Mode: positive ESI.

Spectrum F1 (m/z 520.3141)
strong (>30%): 520.3115 [C26H42N5O6+ (precursor)] 310.1757 [C15H24N3O4+] 213.1218
medium (5-30%): 518.2388 516.5956 514.1398 512.6628 511.7738 501.1445 453.0059 449.2682 [C24H37N2O6+] 436.1712 429.2639 [C24H35N3O4+•] 408.2334 407.2272 [C20H31N4O5+] 405.0633 395.8904 379.1789 338.1693 [C16H24N3O5+] 313.0380 311.1787 311.1495 [C16H23O6+] 311.0157 297.1151 286.1756 [C13H24N3O4+] 279.1287 [C9H19N4O6+] 265.1159 [C8H17N4O6+] 257.1723 229.1558 [C11H21N2O3+] 215.0182 211.1445 [C11H19N2O2+] 187.1416 165.0725 155.0824 [C7H11N2O2+] 151.1244 136.0789
Assignment: Ion C26H42N5O6+, likely [M+H]+ of C26H41N5O6; structure open. Likely class: Polypeptides. A better scan would help confirm this. Observed at 136 s.
Candidates for C26H41N5O6 [M+H]+, with the chance of each: CCC(C)C(N)C(=O)N1CCCC1C(=O)N1CCCC1C(=O)N1CCCC1C(=O)N1CCCC1C(=O)O (in silico), p=11%; CC(C)CC(N)C(=O)N1CCCC1C(=O)N1CCCC1C(=O)N1CCCC1C(=O)N1CCCC1C(=O)O (in silico), p=7%; something else, p=82%

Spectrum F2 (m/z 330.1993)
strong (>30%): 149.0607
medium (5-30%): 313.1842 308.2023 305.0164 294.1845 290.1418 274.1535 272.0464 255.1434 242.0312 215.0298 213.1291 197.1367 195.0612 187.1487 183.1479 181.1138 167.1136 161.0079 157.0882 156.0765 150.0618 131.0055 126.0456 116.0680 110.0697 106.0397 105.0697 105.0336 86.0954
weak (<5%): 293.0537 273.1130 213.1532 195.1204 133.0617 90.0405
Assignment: Low-mass fragments fit 105.0697 C8H9+, 86.0954 C5H12N+. No formula scored well. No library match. Observed at 111 s.

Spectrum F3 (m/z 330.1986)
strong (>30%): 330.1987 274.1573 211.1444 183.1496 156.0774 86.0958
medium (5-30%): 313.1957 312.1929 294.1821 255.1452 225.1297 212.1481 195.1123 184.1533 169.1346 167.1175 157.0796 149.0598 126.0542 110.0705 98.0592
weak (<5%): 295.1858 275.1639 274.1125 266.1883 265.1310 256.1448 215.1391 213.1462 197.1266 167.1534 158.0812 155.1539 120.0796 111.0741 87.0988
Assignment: Low-mass fragments fit 169.1346 C9H17N2O+, 86.0958 C5H12N+. Commonly read as 86.0958 (leucine or isoleucine immonium), though other structures fit. No formula scored well. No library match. Observed at 117 s.

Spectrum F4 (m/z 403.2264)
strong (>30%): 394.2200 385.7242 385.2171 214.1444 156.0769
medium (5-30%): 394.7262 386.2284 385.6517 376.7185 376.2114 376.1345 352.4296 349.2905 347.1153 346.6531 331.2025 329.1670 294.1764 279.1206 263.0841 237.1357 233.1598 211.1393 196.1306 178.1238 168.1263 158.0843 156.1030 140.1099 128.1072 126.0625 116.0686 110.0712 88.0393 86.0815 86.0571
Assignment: Losses from the precursor: H2O to 385.2171. Low-mass fragments fit 156.1030 C8H14NO2+, 88.0393 C3H6NO2+. No formula scored well. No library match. Observed at 128 s.

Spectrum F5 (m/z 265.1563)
strong (>30%): 265.1557 [C14H21N2O3+ (precursor)] 177.0556 [C10H9O3+] 166.0854 [C9H12NO2+]
medium (5-30%): 263.1296 254.0714 243.0776 240.8717 228.9605 218.9492 212.9818 204.0581 198.8945 198.0415 198.0125 192.0883 190.9879 189.1067 189.0082 183.9096 179.0105 177.0312 177.0093 172.9541 149.0579 145.0285 [C9H5O2+] 143.0491 [C10H7O+] 121.0778 120.0805 [C8H10N+] 115.0894 89.1054
Assignment: Tentatively Feruloylputrescine, COc1cc(C=CC(=O)NCCCCN)ccc1O or a related isomer (C14H20N2O3, [M+H]+). A better scan would help confirm this. Observed at 110 s.
Candidates for C14H20N2O3 [M+H]+, with the chance of each: Feruloylputrescine, COc1cc(C=CC(=O)NCCCCN)ccc1O, p=40%; COc1ccc(C=CC(=O)NCCCCN)cc1O, p=15%; something else, p=45%

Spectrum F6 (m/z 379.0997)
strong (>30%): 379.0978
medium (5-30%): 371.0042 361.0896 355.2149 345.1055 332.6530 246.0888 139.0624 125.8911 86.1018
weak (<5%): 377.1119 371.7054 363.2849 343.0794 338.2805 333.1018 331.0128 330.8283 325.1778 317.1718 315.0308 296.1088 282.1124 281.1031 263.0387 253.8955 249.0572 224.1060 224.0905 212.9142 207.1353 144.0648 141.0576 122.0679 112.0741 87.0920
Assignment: Ion formula probably C16H20NaO9+. This ion alone may not settle the call. Observed at 104 s.

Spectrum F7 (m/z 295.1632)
strong (>30%): 136.0766 [C8H10NO+]
medium (5-30%): 292.1055 278.0962 250.9427 243.9349 235.1209 229.0472 223.1250 209.1207 206.8809 201.0271 186.8780 171.0291 157.1061 150.0902 [C9H12NO+] 140.0416 137.0782 119.0493 [C8H7O+] 110.0796 101.1032
weak (<5%): 295.1631 [C15H23N2O4+ (precursor)] 278.1473 264.9809 234.0616 158.9884 85.0288 [C4H5O2+]
Assignment: Ion C15H23N2O4+, likely [M+H]+ of C15H22N2O4; structure open. A better scan would help confirm this. Observed at 108 s.

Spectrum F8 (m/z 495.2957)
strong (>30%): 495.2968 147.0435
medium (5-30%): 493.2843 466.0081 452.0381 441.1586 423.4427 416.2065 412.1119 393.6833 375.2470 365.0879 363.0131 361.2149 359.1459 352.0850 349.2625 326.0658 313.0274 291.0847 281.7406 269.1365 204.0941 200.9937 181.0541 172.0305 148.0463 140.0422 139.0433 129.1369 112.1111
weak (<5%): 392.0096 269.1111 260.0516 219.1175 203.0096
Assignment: The ion is C28H39N4O4+. A better scan would help confirm this. Observed at 134 s.

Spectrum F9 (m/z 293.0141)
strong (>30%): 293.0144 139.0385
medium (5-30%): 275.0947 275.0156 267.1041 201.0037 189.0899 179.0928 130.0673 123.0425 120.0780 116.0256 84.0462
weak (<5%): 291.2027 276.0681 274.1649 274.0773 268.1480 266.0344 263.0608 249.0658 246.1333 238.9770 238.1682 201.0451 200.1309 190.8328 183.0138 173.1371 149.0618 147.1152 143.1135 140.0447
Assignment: Ion formula probably C9H10N4NaO2S2+. A better scan would help confirm this. Observed at 132 s.

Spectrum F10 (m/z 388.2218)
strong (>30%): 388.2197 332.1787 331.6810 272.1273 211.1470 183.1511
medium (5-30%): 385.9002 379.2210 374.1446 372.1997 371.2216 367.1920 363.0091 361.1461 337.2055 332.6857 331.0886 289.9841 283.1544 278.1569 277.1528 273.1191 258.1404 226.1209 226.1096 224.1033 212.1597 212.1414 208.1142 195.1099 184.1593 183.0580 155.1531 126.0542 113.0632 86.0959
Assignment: Ion formula probably C19H31N3NaO4+. This ion alone may not settle the call. Observed at 119 s.

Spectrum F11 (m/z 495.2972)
strong (>30%): 495.2969 [C28H39N4O4+ (precursor)] 493.2823
medium (5-30%): 490.2231 376.1430 375.2372 [C20H31N4O3+] 374.0493 350.2723 [C24H34N2+•] 323.1518 293.0887 289.9879 285.1084 277.1934 [C21H25+] 275.1738 [C16H23N2O2+] 267.0833 265.0955 [C16H13N2O2+] 254.1225 252.0760 [C14H10N3O2+] 251.0726 247.9766 242.0353 229.1976 214.1902 [C11H24N3O+] 206.9316 204.1075 201.1798 200.0711 [C12H10NO2+] 192.0374 169.1323 [C9H17N2O+] 163.0388 [C9H7O3+] 147.0434 [C9H7O2+] 136.0750 [C8H10NO+] 129.1388 [C7H17N2+] 112.1111 [C7H14N+] 105.0294 [C2H5N2O3+] 98.0973 [C6H12N+] 91.0531 [C7H7+]
Assignment: Ion C28H39N4O4+, likely [M+H]+ of C28H38N4O4; structure open. A better scan would help confirm this. Observed at 137 s.
Candidates for C28H38N4O4 [M+H]+, with the chance of each: O=C1CC(c2ccc(O)cc2)NCCCNCCCCN(C(=O)C=Cc2ccc(O)cc2)CCCN1, p=8%; O=C1CC2NCCCNCCCCN(CCCN1)C(=O)CCc1ccc(O)c(c1)Oc1ccc2cc1 (in silico), p=8%; something else, p=84%

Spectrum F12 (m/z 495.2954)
strong (>30%): 495.2945 [C28H39N4O4+ (precursor)] 493.2844
medium (5-30%): 375.2405 349.2606 [C19H33N4O2+] 275.1787 [C21H23+] 251.0730 229.2025 [C11H25N4O+] 155.1170 [C8H15N2O+] 147.0431 [C9H7O2+] 112.1113 [C7H14N+]
weak (<5%): 493.1167 492.7881 491.8621 477.2509 466.2716 [C27H36N3O4+] 421.2148 [C25H29N2O4+] 376.2401 [C24H30N3O+] 371.1869 360.1532 350.1666 349.0885 346.2073 317.1742 310.1702 291.0699 290.0150 265.0907 230.2106 [C13H28NO2+] 226.0937 225.0928 [C15H13O2+] 214.1878 204.1031 [C12H14NO2+] 203.1023 [C8H15N2O4+] 119.0474 [C6H5N3+•] 100.0740 84.0801 [C5H10N+]
Assignment: Ion C28H39N4O4+, likely [M+H]+ of C28H38N4O4; structure open. A better scan would help confirm this. Observed at 139 s.

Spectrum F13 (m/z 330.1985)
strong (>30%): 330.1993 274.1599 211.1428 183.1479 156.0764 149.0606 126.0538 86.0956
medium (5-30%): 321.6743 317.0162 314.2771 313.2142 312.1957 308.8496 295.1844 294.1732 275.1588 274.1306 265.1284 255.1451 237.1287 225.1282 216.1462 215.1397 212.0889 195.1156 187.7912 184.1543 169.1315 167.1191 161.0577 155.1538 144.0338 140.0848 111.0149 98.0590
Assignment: Low-mass fragments fit 167.1191 C9H15N2O+, 155.1538 C9H19N2+, 86.0956 C5H12N+. Commonly read as 86.0956 (leucine or isoleucine immonium), though other structures fit. No formula scored well. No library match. Observed at 112 s.

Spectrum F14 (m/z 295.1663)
strong (>30%): 136.0754 [C8H10NO+]
medium (5-30%): 295.1650 [C15H23N2O4+ (precursor)] 293.1699 205.1037 137.0817 87.0428 [C4H7O2+]
weak (<5%): 287.0453 280.1655 278.1696 248.0556 245.0754 240.0033 194.9913 160.0935 137.0601 [C8H9O2+] 136.0479 130.0858 119.0693 119.0452 [C3H7N2O3+] 91.0523 86.0968
Assignment: [M+H]+ of C15H22N2O4; probably H-Tyr-Leu-OH, CC(C)CC(NC(=O)C(N)Cc1ccc(O)cc1)C(=O)O or a near isomer. Likely class: Carboxylic acids and derivatives. Observed at 110 s.
Candidates for C15H22N2O4 [M+H]+, with the chance of each: H-Tyr-Leu-OH, CC(C)CC(NC(=O)C(N)Cc1ccc(O)cc1)C(=O)O, p=28%; H-Tyr-Ile-OH, CCC(C)C(NC(=O)C(N)Cc1ccc(O)cc1)C(=O)O, p=10%; something else, p=62%

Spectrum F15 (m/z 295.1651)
strong (>30%): 136.0749 [C8H10NO+]
medium (5-30%): 295.1663 [C15H23N2O4+ (precursor)] 218.0970 137.0799 119.0452 [C3H7N2O3+]
weak (<5%): 279.1365 278.1348 273.1591 272.0175 264.9718 260.0222 253.2257 230.0711 228.9964 225.0612 220.1264 192.0356 190.1176 172.0295 162.0918 149.0983 146.0317 142.0541 136.0263 126.0590 93.0693 88.0390 [C3H6NO2+] 86.0960
Assignment: Tentatively H-Tyr-Ile-OH, CCC(C)C(NC(=O)C(N)Cc1ccc(O)cc1)C(=O)O or a related isomer (C15H22N2O4, [M+H]+). Likely class: Carboxylic acids and derivatives. Observed at 111 s.

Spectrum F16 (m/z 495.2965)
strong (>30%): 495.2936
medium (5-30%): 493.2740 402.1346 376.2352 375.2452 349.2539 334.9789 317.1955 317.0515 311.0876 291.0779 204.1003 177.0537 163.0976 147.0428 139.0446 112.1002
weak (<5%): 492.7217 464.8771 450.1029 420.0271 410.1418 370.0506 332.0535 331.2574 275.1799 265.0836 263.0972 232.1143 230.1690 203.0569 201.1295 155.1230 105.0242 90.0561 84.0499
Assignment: The ion is C28H39N4O4+. A better scan would help confirm this. Observed at 136 s.

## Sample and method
Species: Homo sapiens
Instrument: impact
Clinical group: healthy
Material: feces
Extract: ethanol-water (9:1)
Time: day 12
Method: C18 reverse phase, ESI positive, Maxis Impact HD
Title: Malawi Legume Study
